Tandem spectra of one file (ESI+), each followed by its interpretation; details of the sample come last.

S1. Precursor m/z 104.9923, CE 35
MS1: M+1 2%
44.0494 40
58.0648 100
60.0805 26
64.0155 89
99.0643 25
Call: Unknown. Elutes at 7.7 min.

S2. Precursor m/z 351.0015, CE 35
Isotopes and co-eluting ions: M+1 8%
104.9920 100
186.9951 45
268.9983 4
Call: Probably not a sample metabolite as such: salt cluster ion, C8H12O8Na5+. Elutes at 7.7 min.

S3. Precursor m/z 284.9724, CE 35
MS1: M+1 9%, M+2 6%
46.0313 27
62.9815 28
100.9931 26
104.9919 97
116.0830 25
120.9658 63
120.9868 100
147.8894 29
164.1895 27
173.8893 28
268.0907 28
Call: Likely inorganic or metal-containing ion. This scan alone may not settle the call. Elutes at 7.7 min.

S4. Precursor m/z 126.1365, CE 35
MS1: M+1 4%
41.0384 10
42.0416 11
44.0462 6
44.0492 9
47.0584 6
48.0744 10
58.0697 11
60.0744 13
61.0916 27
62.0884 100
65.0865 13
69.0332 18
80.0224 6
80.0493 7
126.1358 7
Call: No annotation. Elutes at 7.7 min.

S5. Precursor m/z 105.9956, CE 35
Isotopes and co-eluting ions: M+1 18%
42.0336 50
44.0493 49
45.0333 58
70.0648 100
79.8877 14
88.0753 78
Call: Fragments with one fitting formula: 42.0336 C2H4N+. Elutes at 7.7 min.

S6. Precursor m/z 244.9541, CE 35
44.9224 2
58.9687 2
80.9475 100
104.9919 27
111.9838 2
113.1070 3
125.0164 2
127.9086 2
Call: Probably not a sample metabolite as such: salt cluster ion, C4H6O4ClNa4+. Elutes at 7.8 min.

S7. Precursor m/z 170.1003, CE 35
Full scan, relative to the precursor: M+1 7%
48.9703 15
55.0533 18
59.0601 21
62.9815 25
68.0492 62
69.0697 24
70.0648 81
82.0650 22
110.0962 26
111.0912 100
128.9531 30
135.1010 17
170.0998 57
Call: Fragments with one fitting formula: 110.0962 C7H12N+, 82.0650 C5H8N+, 70.0648 C4H8N+, 69.0697 C5H9+, 68.0492 C4H6N+, 59.0601 C2H7N2+. Elutes at 7.7 min.

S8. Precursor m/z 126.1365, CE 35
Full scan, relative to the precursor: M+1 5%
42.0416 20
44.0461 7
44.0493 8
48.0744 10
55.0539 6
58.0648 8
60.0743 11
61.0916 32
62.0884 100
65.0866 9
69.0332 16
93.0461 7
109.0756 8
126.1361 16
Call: Unassigned. Elutes at 7.7 min.

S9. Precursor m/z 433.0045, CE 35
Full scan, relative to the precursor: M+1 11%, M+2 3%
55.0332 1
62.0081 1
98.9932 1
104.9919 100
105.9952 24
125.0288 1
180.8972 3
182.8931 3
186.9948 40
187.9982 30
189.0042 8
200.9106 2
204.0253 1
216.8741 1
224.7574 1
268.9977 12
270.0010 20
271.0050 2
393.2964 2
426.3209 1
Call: Probably not a sample metabolite as such: salt cluster ion, C10H15O10Na6+. Elutes at 7.7 min.

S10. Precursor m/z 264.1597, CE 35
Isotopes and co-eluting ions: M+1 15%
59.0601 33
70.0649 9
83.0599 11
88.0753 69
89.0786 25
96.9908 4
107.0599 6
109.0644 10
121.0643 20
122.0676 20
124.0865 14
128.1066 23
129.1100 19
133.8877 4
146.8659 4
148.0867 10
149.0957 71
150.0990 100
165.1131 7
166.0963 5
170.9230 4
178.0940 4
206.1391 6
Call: Likely formula C15H21NO3 ([M+H]+, ion C15H22NO3+). Some main peaks are unassigned, so the spectrum may be mixed. Elutes at 7.7 min.

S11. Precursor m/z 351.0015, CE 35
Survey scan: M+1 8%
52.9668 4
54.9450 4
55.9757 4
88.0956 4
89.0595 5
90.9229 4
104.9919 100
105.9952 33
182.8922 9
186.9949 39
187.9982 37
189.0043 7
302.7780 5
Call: Probably not a sample metabolite as such: salt cluster ion, C8H12O8Na5+. Elutes at 7.7 min.

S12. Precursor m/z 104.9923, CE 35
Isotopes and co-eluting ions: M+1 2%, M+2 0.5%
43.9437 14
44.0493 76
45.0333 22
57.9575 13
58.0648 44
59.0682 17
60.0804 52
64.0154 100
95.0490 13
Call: No confident match or formula. Elutes at 7.7 min.

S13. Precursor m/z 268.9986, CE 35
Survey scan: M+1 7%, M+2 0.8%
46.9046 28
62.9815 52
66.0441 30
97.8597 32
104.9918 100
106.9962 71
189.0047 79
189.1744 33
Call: Probably not a sample metabolite as such: salt cluster ion, C6H9O6Na4+. Elutes at 7.7 min.

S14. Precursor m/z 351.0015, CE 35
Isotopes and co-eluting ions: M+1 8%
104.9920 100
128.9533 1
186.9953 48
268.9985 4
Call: Probably not a sample metabolite as such: salt cluster ion, C8H12O8Na5+. Elutes at 7.8 min.

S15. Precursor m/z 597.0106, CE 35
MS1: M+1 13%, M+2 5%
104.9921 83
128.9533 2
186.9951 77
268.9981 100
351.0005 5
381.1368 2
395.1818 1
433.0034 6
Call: Probably not a sample metabolite as such: salt cluster ion, C14H21O14Na8+. Elutes at 7.7 min.

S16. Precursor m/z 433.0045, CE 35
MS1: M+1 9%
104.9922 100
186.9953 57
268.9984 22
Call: Probably not a sample metabolite as such: salt cluster ion, C10H15O10Na6+. Elutes at 7.8 min.

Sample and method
Organism: Homo sapiens
Acquired on: Thermo Orbitrap Fusion Lumos Tribrid
Sample: clinical group: leukemia, short-term responder to CD19 CAR T therapy; time: day 28 after CAR T infusion; treatment: CD19 CAR T cell therapy; material: bone marrow serum; method: HILIC positive; outcome: Short term responders
Data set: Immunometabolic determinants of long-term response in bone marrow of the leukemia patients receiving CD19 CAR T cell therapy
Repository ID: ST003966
